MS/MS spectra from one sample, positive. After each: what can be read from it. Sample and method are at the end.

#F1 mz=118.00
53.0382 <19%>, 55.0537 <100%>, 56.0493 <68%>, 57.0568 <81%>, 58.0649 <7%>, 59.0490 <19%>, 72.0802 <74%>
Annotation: Reads as inorganic or metal-containing ion. A better scan would help confirm this. Estimated probability 0.78. tR 1.4 min.

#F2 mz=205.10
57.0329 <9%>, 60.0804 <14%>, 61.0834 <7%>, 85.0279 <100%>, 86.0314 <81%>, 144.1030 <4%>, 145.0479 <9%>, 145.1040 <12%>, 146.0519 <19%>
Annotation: Reads as inorganic or metal-containing ion. A better scan would help confirm this. Estimated probability 0.78. tR 1.4 min.

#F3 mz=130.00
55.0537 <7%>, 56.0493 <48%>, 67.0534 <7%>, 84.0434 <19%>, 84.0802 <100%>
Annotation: Reads as inorganic or metal-containing ion. A better scan would help confirm this. Estimated probability 0.78. tR 1.4 min.

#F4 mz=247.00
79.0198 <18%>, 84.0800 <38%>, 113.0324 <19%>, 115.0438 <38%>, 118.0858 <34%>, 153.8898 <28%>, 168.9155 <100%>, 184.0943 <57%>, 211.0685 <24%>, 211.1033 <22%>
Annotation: Reads as inorganic or metal-containing ion. A better scan would help confirm this. Estimated probability 0.78. tR 1.4 min.

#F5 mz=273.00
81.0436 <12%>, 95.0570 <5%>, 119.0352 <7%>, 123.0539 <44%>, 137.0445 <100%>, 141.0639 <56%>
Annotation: Reads as inorganic or metal-containing ion. A better scan would help confirm this. Estimated probability 0.78. tR 1.4 min.

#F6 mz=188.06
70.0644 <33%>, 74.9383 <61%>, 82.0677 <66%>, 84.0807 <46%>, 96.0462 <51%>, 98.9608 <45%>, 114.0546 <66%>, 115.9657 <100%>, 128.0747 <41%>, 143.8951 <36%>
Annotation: Reads as inorganic or metal-containing ion. A better scan would help confirm this. Estimated probability 0.78. tR 1.4 min.

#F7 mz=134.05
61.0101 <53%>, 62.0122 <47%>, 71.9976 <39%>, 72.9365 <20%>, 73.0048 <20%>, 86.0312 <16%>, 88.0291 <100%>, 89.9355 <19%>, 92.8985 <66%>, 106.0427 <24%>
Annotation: Reads as inorganic or metal-containing ion. A better scan would help confirm this. Estimated probability 0.78. tR 1.4 min.

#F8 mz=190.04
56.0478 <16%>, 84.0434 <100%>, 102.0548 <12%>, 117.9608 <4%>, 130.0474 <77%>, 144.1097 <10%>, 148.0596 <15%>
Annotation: Reads as inorganic or metal-containing ion. A better scan would help confirm this. Estimated probability 0.78. tR 1.5 min.

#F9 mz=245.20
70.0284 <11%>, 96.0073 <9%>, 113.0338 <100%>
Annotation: Reads as inorganic or metal-containing ion. A better scan would help confirm this. Estimated probability 0.78. tR 1.5 min.

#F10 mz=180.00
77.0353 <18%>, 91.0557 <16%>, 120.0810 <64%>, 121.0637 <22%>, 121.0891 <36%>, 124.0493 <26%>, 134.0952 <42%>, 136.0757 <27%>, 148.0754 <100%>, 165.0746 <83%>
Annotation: Reads as inorganic or metal-containing ion. A better scan would help confirm this. Estimated probability 0.78. tR 1.6 min.

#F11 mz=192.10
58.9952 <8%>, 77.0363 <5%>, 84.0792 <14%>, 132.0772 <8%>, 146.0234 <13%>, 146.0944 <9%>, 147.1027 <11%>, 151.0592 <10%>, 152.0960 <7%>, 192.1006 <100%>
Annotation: Reads as inorganic or metal-containing ion. A better scan would help confirm this. Estimated probability 0.78. tR 1.6 min.

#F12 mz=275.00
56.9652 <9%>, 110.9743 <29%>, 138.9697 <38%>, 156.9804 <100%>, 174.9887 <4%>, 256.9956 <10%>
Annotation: Reads as inorganic or metal-containing ion. Estimated probability 0.80. tR 1.6 min.

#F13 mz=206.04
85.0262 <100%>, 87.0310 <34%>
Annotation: Reads as inorganic or metal-containing ion. A better scan would help confirm this. Estimated probability 0.78. tR 1.7 min.

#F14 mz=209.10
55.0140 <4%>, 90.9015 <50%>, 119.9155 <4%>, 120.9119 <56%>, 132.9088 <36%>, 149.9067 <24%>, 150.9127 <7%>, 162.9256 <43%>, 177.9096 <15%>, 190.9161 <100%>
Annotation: Reads as inorganic or metal-containing ion. Estimated probability 0.80. tR 1.8 min.

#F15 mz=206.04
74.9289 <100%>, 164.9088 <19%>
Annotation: Reads as inorganic or metal-containing ion. A better scan would help confirm this. Estimated probability 0.78. tR 1.8 min.

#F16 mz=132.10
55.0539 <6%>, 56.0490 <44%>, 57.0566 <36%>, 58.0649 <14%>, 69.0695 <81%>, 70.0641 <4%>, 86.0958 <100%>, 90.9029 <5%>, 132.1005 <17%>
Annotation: Fragments with one fitting formula: 69.0695 C5H9+, 58.0649 C3H8N+, 56.0490 C3H6N+, 55.0539 C4H7+. No confident formula. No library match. tR 1.8 min.

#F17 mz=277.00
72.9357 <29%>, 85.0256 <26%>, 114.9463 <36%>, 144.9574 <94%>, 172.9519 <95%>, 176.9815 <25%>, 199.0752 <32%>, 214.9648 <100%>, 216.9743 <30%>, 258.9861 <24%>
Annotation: Reads as inorganic or metal-containing ion. Estimated probability 0.80. tR 1.9 min.

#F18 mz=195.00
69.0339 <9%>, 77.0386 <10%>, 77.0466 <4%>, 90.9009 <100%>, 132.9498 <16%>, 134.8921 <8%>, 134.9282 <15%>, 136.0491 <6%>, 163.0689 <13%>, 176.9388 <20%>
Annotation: Reads as inorganic or metal-containing ion. A better scan would help confirm this. Estimated probability 0.78. tR 1.9 min.

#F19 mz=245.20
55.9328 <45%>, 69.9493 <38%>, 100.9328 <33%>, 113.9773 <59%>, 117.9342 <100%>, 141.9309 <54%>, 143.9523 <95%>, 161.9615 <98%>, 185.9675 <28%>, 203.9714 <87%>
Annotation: Reads as inorganic or metal-containing ion. Estimated probability 0.80. tR 2.0 min.

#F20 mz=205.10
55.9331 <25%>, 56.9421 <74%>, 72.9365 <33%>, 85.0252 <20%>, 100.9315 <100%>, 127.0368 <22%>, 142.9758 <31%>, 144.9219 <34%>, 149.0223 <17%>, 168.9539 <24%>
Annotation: Reads as inorganic or metal-containing ion. Estimated probability 0.80. tR 2.1 min.

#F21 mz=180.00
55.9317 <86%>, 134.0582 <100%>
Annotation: Reads as inorganic or metal-containing ion. A better scan would help confirm this. Estimated probability 0.78. tR 2.1 min.

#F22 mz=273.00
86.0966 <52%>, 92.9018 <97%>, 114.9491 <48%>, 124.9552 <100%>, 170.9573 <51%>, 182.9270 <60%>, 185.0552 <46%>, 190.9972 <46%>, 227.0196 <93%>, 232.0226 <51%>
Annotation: Reads as inorganic or metal-containing ion. A better scan would help confirm this. Estimated probability 0.78. tR 2.1 min.

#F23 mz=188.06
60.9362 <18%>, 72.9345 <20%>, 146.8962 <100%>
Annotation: Reads as inorganic or metal-containing ion. A better scan would help confirm this. Estimated probability 0.78. tR 2.1 min.

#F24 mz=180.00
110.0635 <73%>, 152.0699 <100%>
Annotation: Reads as inorganic or metal-containing ion. A better scan would help confirm this. Estimated probability 0.78. tR 2.2 min.

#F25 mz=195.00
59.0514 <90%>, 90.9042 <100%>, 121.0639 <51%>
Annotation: Reads as inorganic or metal-containing ion. A better scan would help confirm this. Estimated probability 0.78. tR 2.2 min.

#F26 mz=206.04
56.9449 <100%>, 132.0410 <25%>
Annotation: Reads as inorganic or metal-containing ion. A better scan would help confirm this. Estimated probability 0.78. tR 2.3 min.

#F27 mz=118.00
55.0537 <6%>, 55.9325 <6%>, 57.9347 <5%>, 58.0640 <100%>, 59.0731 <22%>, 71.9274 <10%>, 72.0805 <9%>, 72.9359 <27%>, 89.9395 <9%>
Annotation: Reads as inorganic or metal-containing ion. Estimated probability 0.80. tR 2.3 min.

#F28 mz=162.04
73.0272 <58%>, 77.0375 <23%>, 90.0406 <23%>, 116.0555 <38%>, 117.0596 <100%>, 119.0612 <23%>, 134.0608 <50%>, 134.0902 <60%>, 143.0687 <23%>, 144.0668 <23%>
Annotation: No confident formula. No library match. tR 2.3 min.

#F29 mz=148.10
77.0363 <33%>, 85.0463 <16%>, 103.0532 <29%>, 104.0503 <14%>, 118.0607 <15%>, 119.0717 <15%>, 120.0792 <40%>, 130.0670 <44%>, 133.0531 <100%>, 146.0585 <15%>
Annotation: Reads as inorganic or metal-containing ion. A better scan would help confirm this. Estimated probability 0.78. tR 2.3 min.

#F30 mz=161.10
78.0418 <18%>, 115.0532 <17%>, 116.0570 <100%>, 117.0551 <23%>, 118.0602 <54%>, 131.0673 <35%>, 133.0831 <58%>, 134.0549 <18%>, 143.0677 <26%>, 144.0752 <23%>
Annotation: Reads as inorganic or metal-containing ion. A better scan would help confirm this. Estimated probability 0.78. tR 2.3 min.

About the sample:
Organism: Mus musculus
Acquired on: ABI Sciex 5600 TripleTOF
Treatment: none (chow diet)
Genotype: wild type
Material: serum
Sample: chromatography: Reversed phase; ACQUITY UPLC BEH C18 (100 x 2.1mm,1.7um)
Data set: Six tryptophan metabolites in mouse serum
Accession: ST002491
